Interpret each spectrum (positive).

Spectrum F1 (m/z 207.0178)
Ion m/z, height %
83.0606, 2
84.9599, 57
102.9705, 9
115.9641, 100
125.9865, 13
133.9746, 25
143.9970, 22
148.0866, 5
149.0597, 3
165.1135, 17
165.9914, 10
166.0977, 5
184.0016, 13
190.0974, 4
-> Likely inorganic or metal-containing ion. Confidence 0.80. Retention time: 17.0 min.

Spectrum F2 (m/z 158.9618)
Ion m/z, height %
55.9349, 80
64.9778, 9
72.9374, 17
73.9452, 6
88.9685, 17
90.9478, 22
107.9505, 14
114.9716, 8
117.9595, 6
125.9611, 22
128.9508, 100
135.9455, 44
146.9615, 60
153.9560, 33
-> Likely inorganic or metal-containing ion. Confidence 0.80. Retention time: 17.0 min.

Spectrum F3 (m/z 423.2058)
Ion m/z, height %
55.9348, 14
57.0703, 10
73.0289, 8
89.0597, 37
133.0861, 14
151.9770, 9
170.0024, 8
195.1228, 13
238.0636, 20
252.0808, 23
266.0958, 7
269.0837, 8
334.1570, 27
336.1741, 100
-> No confident match or formula. Retention time: 17.0 min.

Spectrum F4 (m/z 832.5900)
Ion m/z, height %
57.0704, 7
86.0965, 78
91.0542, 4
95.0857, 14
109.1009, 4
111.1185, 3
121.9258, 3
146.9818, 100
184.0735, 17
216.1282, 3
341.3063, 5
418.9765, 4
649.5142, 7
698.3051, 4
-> No annotation. Retention time: 17.0 min.

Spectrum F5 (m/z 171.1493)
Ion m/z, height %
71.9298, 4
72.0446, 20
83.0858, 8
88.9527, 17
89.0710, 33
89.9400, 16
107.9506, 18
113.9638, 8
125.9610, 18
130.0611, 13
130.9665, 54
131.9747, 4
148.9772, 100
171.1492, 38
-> Best ion formula, uncertain: C9H19N2O+. Much of the strong signal is not assigned to this ion. Retention time: 17.0 min.

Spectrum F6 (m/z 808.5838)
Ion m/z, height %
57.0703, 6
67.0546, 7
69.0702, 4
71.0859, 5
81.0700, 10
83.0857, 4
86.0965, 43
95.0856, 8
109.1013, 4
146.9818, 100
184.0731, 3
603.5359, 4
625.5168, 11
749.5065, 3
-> Likely formula C44H84NO8P ([M+Na]+, ion C44H84NNaO8P+). Confidence 0.73. Retention time: 17.1 min.
Peak formulas, by exact mass: 57.0703 = C4H9+; 67.0546 = C5H7+; 71.0859 = C5H11+; 81.0700 = C6H9+; 86.0965 = C5H12N+; 95.0856 = C7H11+; 109.1013 = C8H13+; 146.9818 = C2H5NaO4P+

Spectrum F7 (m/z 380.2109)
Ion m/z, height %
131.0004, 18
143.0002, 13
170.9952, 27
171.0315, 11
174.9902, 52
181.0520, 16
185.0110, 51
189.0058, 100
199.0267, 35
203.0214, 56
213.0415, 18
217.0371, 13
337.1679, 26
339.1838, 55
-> Likely metal adduct ion. Confidence 0.87. Retention time: 17.1 min.

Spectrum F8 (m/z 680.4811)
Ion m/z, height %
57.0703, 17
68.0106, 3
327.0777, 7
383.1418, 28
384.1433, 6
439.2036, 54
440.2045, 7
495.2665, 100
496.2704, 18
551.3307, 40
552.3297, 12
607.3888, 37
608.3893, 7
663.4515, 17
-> [M+NH4]+ of C42H63O4P, probably Tris(2,4-di-tert-butylphenyl)phosphate, CC(C)(C)c1ccc(OP(=O)(Oc2ccc(C(C)(C)C)cc2C(C)(C)C)Oc2ccc(C(C)(C)C)cc2C(C)(C)C)c(C(C)(C)C)c1. Confidence 0.86. Retention time: 17.1 min.
Peak formulas, by exact mass: 57.0703 = C4H9+; 327.0777 = C18H16O4P+; 383.1418 = C22H24O4P+; 439.2036 = C26H32O4P+; 495.2665 = C30H40O4P+ (C12H27N lost); 551.3307 = C34H48O4P+ (C8H19N lost); 607.3888 = C38H56O4P+ (C4H11N lost); 663.4515 = C42H64O4P+ (NH3 lost)
Candidates for C42H63O4P [M+NH4]+, with the chance of each: 0.86 Tris(2,4-di-tert-butylphenyl)phosphate, CC(C)(C)c1ccc(OP(=O)(Oc2ccc(C(C)(C)C)cc2C(C)(C)C)Oc2ccc(C(C)(C)C)cc2C(C)(C)C)c(C(C)(C)C)c1; 0.14 none of these

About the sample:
MS platform: Q-Exactive plus
Run details: run type: standard; dose: 0.25 relative concentration; method: MS1 resolution 17K, TOP8; material: NIST standard mixture
Dataset: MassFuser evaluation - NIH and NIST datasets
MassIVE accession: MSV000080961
